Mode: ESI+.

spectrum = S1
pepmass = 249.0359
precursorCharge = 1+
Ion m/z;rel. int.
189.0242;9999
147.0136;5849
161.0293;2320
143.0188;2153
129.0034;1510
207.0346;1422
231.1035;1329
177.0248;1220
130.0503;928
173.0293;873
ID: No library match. No formula scored well. Elutes at 1.6 min.

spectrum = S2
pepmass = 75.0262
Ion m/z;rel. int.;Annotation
75.0263;9999;C3H7S+ precursor
60.0031;2206;
58.9952;1894;C2H3S+
53.0026;294;
57.0531;286;
62.9899;242;
55.0546;209;
58.0290;169;
57.0337;156;
58.0371;108;
ID: Composition C3H7S+; not identified further. Possibly formed in the source. Elutes at 1.7 min.

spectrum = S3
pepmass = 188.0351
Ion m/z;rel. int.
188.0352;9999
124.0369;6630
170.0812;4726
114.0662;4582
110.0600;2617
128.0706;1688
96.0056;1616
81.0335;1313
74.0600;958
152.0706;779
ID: Composition C5H11NNaO3S+; not identified further. A better scan would help confirm this. Elutes at 1.7 min.

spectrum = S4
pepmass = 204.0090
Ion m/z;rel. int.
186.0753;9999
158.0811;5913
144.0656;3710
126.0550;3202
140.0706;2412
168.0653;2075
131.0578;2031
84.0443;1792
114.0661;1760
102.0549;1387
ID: Composition C5H11KNO3S+; not identified further. This ion alone may not settle the call. Some main peaks are unassigned, so the spectrum may be mixed. Elutes at 1.7 min.

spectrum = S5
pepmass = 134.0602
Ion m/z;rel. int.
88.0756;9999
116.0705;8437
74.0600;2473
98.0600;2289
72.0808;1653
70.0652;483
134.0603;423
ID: Ion formula probably C8H8NO+. Some main peaks are unassigned, so the spectrum may be mixed. Elutes at 1.7 min.

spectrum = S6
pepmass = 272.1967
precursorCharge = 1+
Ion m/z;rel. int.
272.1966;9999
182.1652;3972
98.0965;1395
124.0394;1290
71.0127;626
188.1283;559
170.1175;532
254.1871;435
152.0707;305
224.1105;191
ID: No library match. No formula scored well. Losses from the precursor: H2O to 254.1871. By mass alone: 170.1175 C9H16NO2+, 98.0965 C6H12N+, 71.0127 C3H3O2+. Elutes at 1.7 min.

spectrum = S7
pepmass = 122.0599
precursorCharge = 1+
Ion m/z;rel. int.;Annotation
122.0600;9999;C7H8NO+ precursor
105.0332;2052;C7H5O+
79.0543;1444;C6H7+
62.9293;1422;
81.0447;1247;
58.0654;961;
94.0650;952;C6H8N+
56.0498;514;C3H6N+
97.0075;279;
99.0031;277;
ID: Tentatively Benzamide, NC(=O)c1ccccc1 or a related isomer (C7H7NO, [M+H]+). Likely class: Benzene and substituted derivatives. Elutes at 1.7 min.
Candidates for C7H7NO [M+H]+, with the chance of each: Benzamide, NC(=O)c1ccccc1, p=0.31 | 4-azatricyclo[3.3.0.02,8]oct-6-en-3-one, O=C1NC2C=CC3C1C23, p=0.17 | 2-azabicyclo[2.2.2]octa-5,7-dien-3-one, O=C1NC2C=CC1C=C2, p=0.07 | 5-isocyanatocyclohexa-1,3-diene, O=C=NC1C=CC=CC1, p=0.03 | not listed, p=0.42

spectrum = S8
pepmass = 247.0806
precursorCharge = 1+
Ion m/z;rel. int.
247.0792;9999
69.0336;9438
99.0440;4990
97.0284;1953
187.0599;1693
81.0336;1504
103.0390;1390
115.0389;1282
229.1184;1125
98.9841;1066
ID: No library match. Formula candidates: C10H15O7+ (score 0.64, explains 65%). If right, neutral C10H14O7, [M+H]+. Under C10H15O7+: peaks explained: 187.0599 C8H11O5+, 115.0389 C5H7O3+, 103.0390 C4H7O3+, 99.0440 C5H7O2+, 97.0284 C5H5O2+, 81.0336 C5H5O+, 69.0336 C4H5O+. Losses from the precursor: C2H4O2 to 187.0599, C5H8O4 to 115.0389. Elutes at 1.7 min.

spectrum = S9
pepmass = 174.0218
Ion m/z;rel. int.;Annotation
174.0219;9999;C6H8NO3S+ precursor
114.0662;411;
115.0389;409;C5H7O3+
60.0446;246;C2H6NO+
85.0284;239;C4H5O2+
97.0284;184;C5H5O2+
125.0472;160;C6H7NO2+•
84.0444;136;C4H6NO+
156.0652;133;
110.0601;124;C6H8NO+
ID: Ion C6H8NO3S+, likely [M+H]+ of C6H7NO3S; structure open. Elutes at 1.7 min.
Candidates, with the chance of each: Metanilic acid, Nc1cccc(S(=O)(=O)O)c1 as [M+H]+, p=0.17 | 6-methylpyridine-3-sulfonic acid, Cc1ccc(S(=O)(=O)O)cn1 as [M+H]+, p=0.10 | Sulfanilic acid, Nc1ccc(S(=O)(=O)O)cc1 as [M+H]+, p=0.08 | 1-methylpyridin-1-ium-4-sulfonic acid, C[n+]1ccc(S(=O)(=O)O)cc1 as [M]+, p=0.03 | not listed, p=0.62

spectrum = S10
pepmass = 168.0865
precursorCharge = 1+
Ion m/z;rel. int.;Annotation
74.0237;9999;C2H4NO2+
138.0550;6132;
56.0498;2593;C3H6N+
77.0221;2304;
126.0549;2252;
102.0550;2030;C4H8NO2+
96.0443;1861;C5H6NO+
151.0221;1733;
122.0600;1050;
98.0600;840;
ID: Ion C5H14NO5+, likely [M+H]+ of C5H13NO5; structure open. Elutes at 1.7 min.

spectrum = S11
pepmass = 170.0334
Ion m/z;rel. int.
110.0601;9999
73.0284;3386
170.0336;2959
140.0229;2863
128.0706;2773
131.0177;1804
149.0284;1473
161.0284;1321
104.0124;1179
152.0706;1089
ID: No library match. No formula scored well. Losses from the precursor: CH2O to 140.0229. Elutes at 1.7 min.

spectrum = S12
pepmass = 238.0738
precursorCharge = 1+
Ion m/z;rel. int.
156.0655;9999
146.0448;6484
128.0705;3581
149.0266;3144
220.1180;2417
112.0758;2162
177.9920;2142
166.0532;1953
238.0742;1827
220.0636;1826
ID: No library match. Formula candidates: C8H16NO5S+ (score 0.84, explains 82%). If right, neutral C8H15NO5S, [M+H]+. Under C8H16NO5S+: fragment formulas: 220.0636 C8H14NO4S+, 166.0532 C5H12NO3S+, 156.0655 C7H10NO3+, 149.0266 C5H9O3S+, 146.0448 C5H8NO4+, 128.0705 C6H10NO2+, 112.0758 C6H10NO+. Losses from the precursor: H2O to 220.0636. Elutes at 1.7 min.

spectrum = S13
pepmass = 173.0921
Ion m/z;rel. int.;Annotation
173.0919;9999;C7H13N2O3+ precursor
155.0814;2216;C7H11N2O2+
137.0710;1830;C7H9N2O+
95.0603;1586;C5H7N2+
58.0654;809;C3H8N+
109.0760;642;C6H9N2+
125.0707;339;C6H9N2O+
130.0498;263;C5H8NO3+
81.0445;244;C4H5N2+
88.0394;202;C3H6NO2+
ID: Tentatively 4-(1H-imidazol-5-yl)butane-1,2,3-triol, OCC(O)C(O)Cc1cnc[nH]1 (C7H12N2O3, [M+H]+). Elutes at 1.7 min.
Candidates for C7H12N2O3 [M+H]+, with the chance of each: 4-(1H-imidazol-5-yl)butane-1,2,3-triol, OCC(O)C(O)Cc1cnc[nH]1, p=0.63 | not listed, p=0.37

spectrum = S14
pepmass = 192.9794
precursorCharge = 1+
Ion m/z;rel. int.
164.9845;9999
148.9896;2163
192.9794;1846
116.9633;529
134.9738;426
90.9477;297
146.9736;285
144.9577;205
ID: Reads as inorganic or metal-containing ion. Elutes at 1.8 min.

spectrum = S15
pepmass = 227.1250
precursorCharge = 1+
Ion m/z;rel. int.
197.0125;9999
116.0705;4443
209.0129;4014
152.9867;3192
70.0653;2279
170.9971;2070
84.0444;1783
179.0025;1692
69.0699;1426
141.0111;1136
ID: Ion formula probably C8H15N6O2+. A better scan would help confirm this. Elutes at 1.8 min.

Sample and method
Organism: Homo sapiens
Sample metadata: method: LC-MS/MS positive, data-dependent MS2 setting IE1; material: stool; treatment: omnivore diet; extract: lyophilized
Data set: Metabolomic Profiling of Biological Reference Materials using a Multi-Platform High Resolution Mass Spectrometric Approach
